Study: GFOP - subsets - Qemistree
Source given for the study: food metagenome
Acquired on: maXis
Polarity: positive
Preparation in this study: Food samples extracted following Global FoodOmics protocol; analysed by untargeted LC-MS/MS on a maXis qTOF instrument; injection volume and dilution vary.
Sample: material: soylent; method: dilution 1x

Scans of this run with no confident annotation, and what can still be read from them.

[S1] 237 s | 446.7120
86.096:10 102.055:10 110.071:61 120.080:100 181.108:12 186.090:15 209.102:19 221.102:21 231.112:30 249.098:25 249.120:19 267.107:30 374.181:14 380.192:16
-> Small ions: 102.055 C4H8NO2+, 86.096 C5H12N+.

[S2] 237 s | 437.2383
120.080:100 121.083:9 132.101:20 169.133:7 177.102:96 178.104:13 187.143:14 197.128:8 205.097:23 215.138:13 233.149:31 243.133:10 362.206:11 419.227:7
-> C21H33N4O6+; most likely C21H32N4O6 as [M+H]+. No structure assigned. Likely class: Polypeptides.
Assigned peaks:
  120.080 = C8H10N+
  132.101 = C6H14NO2+
  169.133 = C9H17N2O+
  177.102 = C10H13N2O+
  187.143 = C9H19N2O2+
  197.128 = C10H17N2O2+
  205.097 = C11H13N2O2+
  215.138 = C10H19N2O3+
  233.149 = C10H21N2O4+
  243.133 = C11H19N2O4+
  362.206 = C19H28N3O4+ loss of C2H5NO2
  419.227 = C21H31N4O5+ loss of H2O

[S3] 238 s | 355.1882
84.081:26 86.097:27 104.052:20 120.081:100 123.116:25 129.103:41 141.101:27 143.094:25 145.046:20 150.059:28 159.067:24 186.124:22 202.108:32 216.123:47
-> Small ions: 86.097 C5H12N+, 84.081 C5H10N+.

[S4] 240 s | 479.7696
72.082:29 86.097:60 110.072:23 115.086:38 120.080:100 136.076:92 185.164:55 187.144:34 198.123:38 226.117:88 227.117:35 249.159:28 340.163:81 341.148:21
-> Small ions: 115.086 C5H11N2O+, 86.097 C5H12N+, 72.082 C4H10N+.

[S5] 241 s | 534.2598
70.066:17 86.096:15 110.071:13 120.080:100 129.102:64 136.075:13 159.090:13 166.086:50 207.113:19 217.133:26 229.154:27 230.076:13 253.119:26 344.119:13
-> Small ions: 86.096 C5H12N+, 70.066 C4H8N+.

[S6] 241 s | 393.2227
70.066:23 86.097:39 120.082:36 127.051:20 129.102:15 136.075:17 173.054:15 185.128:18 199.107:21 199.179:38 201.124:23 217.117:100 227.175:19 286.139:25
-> Small ions: 86.097 C5H12N+, 70.066 C4H8N+. Ranked ion formulas (unconfirmed): C17H33N2O8+ (88% of fragment height).

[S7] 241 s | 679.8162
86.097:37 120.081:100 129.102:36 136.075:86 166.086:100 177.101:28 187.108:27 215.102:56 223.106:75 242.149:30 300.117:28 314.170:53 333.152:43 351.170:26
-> Small ions: 86.097 C5H12N+.

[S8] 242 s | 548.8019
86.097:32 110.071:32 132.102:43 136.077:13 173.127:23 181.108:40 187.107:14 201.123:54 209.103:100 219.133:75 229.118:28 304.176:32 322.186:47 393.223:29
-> Small ions: 86.097 C5H12N+.

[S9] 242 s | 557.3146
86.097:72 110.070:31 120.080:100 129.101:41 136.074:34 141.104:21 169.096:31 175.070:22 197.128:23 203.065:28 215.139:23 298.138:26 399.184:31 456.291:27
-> Small ions: 141.104 C7H13N2O+, 86.097 C5H12N+.

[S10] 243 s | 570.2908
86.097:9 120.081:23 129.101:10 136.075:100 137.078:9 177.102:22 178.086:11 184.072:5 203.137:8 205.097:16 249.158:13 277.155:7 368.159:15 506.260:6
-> C29H40N5O7+; most likely C29H39N5O7 as [M+H]+. No structure assigned.
Assigned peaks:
  86.097 = C5H12N+
  120.081 = C8H10N+
  129.101 = C6H13N2O+
  136.075 = C8H10NO+
  177.102 = C10H13N2O+
  178.086 = C10H12NO2+
  184.072 = C7H10N3O3+
  205.097 = C11H13N2O2+
  277.155 = C15H21N2O3+
Ranked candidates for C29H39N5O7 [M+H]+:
  CC(C)CC(NC(=O)C(Cc1ccc(O)cc1)NC(=O)C(Cc1ccccc1)NC(=O)CN)C(=O)NC(C)C(=O)O (in silico) (0.08)
  CCC(C)C(NC(=O)C(Cc1ccc(O)cc1)NC(=O)C(Cc1ccccc1)NC(=O)CN)C(=O)NC(C)C(=O)O (in silico) (0.03)
  something else (0.89)

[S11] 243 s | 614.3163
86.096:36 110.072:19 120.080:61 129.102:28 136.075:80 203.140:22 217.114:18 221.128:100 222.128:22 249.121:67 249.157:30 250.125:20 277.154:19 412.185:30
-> C31H44N5O8+; most likely C31H43N5O8 as [M+H]+. No structure assigned.
Assigned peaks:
  86.096 = C5H12N+
  110.072 = C5H8N3+
  120.080 = C8H10N+
  129.102 = C6H13N2O+
  136.075 = C8H10NO+
  203.140 = C9H19N2O3+
  221.128 = C12H17N2O2+

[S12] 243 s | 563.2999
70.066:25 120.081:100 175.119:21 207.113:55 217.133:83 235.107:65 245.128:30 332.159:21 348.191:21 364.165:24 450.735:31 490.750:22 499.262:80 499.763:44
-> Small ions: 70.066 C4H8N+.

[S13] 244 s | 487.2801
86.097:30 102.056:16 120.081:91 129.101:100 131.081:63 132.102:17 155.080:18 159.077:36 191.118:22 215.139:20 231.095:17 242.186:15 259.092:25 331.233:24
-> Small ions: 102.056 C4H8NO2+, 86.097 C5H12N+. Ranked ion formulas (unconfirmed): C27H39N2O6+ (100% of fragment height).

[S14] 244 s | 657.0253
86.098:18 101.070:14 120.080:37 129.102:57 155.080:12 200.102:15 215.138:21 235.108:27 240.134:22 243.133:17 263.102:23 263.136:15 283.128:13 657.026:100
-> Small ions: 101.070 C4H9N2O+, 86.098 C5H12N+.

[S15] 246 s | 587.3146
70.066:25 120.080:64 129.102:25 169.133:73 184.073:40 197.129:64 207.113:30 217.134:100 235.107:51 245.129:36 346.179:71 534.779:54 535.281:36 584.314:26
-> Small ions: 70.066 C4H8N+.

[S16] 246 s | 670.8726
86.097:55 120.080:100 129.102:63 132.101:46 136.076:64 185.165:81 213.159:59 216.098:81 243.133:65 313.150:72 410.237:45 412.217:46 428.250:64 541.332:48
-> Small ions: 86.097 C5H12N+.

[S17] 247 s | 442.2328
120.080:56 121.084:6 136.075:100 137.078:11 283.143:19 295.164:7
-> C24H32N3O5+; most likely C24H31N3O5 as [M+H]+. No structure assigned. Likely class: Carboxylic acids and derivatives.
Assigned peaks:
  120.080 = C8H10N+
  136.075 = C8H10NO+
  283.143 = C17H19N2O2+
  295.164 = C15H23N2O4+
Ranked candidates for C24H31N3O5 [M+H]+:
  Tyr-Phe-Leu, CC(C)CC(NC(=O)C(Cc1ccccc1)NC(=O)C(N)Cc1ccc(O)cc1)C(=O)O (0.09)
  Phe-Tyr-Leu, CC(C)CC(NC(=O)C(Cc1ccc(O)cc1)NC(=O)C(N)Cc1ccccc1)C(=O)O (0.08)
  Phe-Tyr-Ile, CCC(C)C(NC(=O)C(Cc1ccc(O)cc1)NC(=O)C(N)Cc1ccccc1)C(=O)O (0.06)
  Tyr-Phe-Ile, CCC(C)C(NC(=O)C(Cc1ccccc1)NC(=O)C(N)Cc1ccc(O)cc1)C(=O)O (0.04)
  something else (0.73)

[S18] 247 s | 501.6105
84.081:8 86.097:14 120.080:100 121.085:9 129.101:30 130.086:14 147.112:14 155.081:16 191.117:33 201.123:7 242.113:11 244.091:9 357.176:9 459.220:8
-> Small ions: 86.097 C5H12N+, 84.081 C5H10N+.

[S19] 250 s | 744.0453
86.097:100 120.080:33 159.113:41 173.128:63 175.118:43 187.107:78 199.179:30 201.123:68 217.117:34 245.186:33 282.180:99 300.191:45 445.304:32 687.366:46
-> Small ions: 86.097 C5H12N+.

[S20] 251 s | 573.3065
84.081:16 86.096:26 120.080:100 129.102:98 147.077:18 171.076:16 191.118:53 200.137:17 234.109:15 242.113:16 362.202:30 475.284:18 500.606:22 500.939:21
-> Small ions: 86.096 C5H12N+, 84.081 C5H10N+. Ranked ion formulas (unconfirmed): C33H41N4O5+ (86% of fragment height).

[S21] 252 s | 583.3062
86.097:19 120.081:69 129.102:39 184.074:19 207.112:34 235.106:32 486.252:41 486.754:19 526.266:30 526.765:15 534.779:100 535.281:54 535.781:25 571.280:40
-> Small ions: 86.097 C5H12N+.

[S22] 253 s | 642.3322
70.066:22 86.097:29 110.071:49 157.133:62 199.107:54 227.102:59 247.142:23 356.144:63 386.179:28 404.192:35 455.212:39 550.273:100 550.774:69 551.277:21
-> Small ions: 86.097 C5H12N+, 70.066 C4H8N+.

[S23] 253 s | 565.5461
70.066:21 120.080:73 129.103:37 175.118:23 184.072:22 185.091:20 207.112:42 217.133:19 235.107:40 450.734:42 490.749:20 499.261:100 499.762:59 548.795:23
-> Small ions: 70.066 C4H8N+.

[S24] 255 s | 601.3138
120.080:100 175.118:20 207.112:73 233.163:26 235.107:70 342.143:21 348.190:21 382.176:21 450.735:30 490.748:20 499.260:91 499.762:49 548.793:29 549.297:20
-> No confident match or formula.

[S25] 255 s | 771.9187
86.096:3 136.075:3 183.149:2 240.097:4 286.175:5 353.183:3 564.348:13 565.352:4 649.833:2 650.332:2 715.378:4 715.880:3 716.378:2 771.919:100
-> Small ions: 86.096 C5H12N+.

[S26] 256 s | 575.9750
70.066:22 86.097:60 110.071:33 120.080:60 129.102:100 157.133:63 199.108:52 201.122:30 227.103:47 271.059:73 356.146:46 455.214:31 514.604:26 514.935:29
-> Small ions: 86.097 C5H12N+, 70.066 C4H8N+.

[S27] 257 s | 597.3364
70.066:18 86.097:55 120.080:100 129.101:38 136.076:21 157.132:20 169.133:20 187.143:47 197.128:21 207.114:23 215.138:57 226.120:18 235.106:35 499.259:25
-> Small ions: 86.097 C5H12N+, 70.066 C4H8N+.

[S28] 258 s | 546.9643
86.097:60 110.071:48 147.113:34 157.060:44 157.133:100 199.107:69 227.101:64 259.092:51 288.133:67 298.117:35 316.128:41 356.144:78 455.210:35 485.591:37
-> Small ions: 86.097 C5H12N+.

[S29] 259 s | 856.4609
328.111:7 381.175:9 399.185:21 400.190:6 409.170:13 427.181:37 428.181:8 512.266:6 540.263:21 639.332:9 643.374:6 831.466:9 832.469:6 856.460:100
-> Unassigned.
